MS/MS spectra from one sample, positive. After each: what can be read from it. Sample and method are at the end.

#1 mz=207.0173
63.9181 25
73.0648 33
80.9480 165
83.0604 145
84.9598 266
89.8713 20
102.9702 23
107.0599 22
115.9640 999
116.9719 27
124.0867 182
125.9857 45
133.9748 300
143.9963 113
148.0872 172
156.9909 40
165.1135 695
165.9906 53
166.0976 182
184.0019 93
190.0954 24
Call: Low-mass fragments fit 83.0604 C4H7N2+. tR 8.5 min.

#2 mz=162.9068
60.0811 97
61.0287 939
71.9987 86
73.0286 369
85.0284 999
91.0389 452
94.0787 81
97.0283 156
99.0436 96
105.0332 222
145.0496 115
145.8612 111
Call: Unknown. tR 8.6 min.

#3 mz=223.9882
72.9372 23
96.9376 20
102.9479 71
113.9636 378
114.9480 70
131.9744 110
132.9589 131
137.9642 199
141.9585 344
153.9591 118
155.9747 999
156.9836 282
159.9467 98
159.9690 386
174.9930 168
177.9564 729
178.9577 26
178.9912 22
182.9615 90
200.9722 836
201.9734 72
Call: Reads as inorganic or metal-containing ion. tR 8.6 min.

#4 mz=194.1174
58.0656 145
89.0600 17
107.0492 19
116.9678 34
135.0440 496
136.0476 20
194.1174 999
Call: Tentatively (4-carboxyphenyl)methyl-trimethylazanium, C[N+](C)(C)Cc1ccc(C(=O)O)cc1 (C11H16NO2, [M]+). tR 8.6 min.
Ranked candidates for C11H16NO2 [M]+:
  (4-carboxyphenyl)methyl-trimethylazanium, C[N+](C)(C)Cc1ccc(C(=O)O)cc1, p=58%
  (3-carboxyphenyl)methyl-trimethylazanium, C[N+](C)(C)Cc1cccc(C(=O)O)c1, p=6%
  other, p=36%

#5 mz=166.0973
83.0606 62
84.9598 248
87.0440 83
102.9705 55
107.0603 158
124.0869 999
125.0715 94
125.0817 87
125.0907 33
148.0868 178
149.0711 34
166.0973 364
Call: Fragment formulas: 148.0868 C8H10N3+, 124.0869 C6H10N3+. Ion C8H12N3O+, likely [M+H]+ of C8H11N3O; structure open. tR 8.5 min.
Ranked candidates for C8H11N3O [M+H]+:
  N-(2,4-diaminophenyl)acetamide, CC(=O)Nc1ccc(N)cc1N, p=8%
  CC(=O)Nc1cnc(C)nc1C (in silico), p=5%
  N-(2,5-dimethylpyrimidin-4-yl)acetamide, CC(=O)Nc1nc(C)ncc1C (in silico), p=3%
  other, p=84%

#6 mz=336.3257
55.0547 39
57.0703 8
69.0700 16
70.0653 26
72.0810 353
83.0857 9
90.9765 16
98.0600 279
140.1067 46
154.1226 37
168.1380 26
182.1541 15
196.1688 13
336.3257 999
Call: Assigned ions: 140.1067 C8H14NO+, 98.0600 C5H8NO+, 72.0810 C4H10N+. Ion C22H42NO+, likely [M+H]+ of C22H41NO; structure open. Class: Pyrrolidines. tR 8.7 min.

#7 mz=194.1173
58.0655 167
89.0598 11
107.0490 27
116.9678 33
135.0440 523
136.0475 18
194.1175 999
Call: Assigned ions: 135.0440 C8H7O2+, 58.0655 C3H8N+. Tentatively (4-carboxyphenyl)methyl-trimethylazanium, C[N+](C)(C)Cc1ccc(C(=O)O)cc1 (C11H16NO2, [M]+). tR 8.4 min.
Ranked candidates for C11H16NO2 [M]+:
  (4-carboxyphenyl)methyl-trimethylazanium, C[N+](C)(C)Cc1ccc(C(=O)O)cc1, p=58%
  (3-carboxyphenyl)methyl-trimethylazanium, C[N+](C)(C)Cc1cccc(C(=O)O)c1, p=6%
  other, p=36%

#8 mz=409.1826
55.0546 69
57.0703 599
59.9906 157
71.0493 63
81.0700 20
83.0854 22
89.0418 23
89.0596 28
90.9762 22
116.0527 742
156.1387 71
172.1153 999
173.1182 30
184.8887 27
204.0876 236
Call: Low-mass fragments fit 156.1387 C9H18NO+, 71.0493 C4H7O+, 57.0703 C4H9+, 55.0546 C4H7+. tR 8.7 min.

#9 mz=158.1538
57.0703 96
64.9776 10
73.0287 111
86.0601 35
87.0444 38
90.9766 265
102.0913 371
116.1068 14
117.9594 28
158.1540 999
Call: Best ion formula, uncertain: C9H20NO+. tR 8.6 min.

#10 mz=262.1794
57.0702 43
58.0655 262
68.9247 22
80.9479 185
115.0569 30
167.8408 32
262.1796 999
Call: Low-mass fragments fit 58.0655 C3H8N+, 57.0702 C4H9+. tR 8.7 min.

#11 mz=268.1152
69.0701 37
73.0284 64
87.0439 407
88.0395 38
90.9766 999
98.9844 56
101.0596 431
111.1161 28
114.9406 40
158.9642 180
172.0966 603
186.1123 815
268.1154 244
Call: Low-mass fragments fit 101.0596 C5H9O2+, 87.0439 C4H7O2+, 73.0284 C3H5O2+. tR 8.7 min.

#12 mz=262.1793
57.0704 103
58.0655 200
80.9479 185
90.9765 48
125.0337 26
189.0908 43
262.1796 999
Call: Low-mass fragments fit 58.0655 C3H8N+, 57.0704 C4H9+. tR 8.5 min.

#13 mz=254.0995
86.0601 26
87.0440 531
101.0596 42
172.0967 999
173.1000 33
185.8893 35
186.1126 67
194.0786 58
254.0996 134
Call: Tentatively 2-[acetyl(2-acetyloxyethyl)amino]ethyl acetate, CC(=O)OCCN(CCOC(C)=O)C(C)=O (C10H17NO5, [M+Na]+). Class: Carboxylic acids and derivatives. tR 8.4 min.
Ranked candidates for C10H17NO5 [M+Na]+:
  2-[acetyl(2-acetyloxyethyl)amino]ethyl acetate, CC(=O)OCCN(CCOC(C)=O)C(C)=O, p=65%
  other, p=35%

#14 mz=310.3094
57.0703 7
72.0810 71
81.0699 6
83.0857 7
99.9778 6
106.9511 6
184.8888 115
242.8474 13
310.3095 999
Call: Low-mass fragments fit 83.0857 C6H11+, 81.0699 C6H9+, 72.0810 C4H10N+, 57.0703 C4H9+. tR 8.6 min.

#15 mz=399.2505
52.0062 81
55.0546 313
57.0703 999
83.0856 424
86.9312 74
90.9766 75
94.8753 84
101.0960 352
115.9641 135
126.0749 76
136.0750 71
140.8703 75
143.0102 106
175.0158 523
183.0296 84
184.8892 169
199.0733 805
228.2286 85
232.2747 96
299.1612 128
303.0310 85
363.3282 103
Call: Likely Tri(butoxyethyl)phosphate, CCCCOCCOP(=O)(OCCOCCCC)OCCOCCCC (C18H39O7P, [M+H]+). Class: Organic phosphoric acids and derivatives. tR 8.5 min.
Ranked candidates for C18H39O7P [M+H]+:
  Tri(butoxyethyl)phosphate, CCCCOCCOP(=O)(OCCOCCCC)OCCOCCCC, p=87%
  other, p=13%

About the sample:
Source given for the study: food metagenome
Acquired on: maXis
Study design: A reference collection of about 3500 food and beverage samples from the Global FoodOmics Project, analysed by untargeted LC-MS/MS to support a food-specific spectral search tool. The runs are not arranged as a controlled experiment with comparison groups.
Extract: ethanol
Method: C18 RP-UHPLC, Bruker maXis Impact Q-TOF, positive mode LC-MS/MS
Material: food and beverage
Title: Global Foodomics dataset 3500
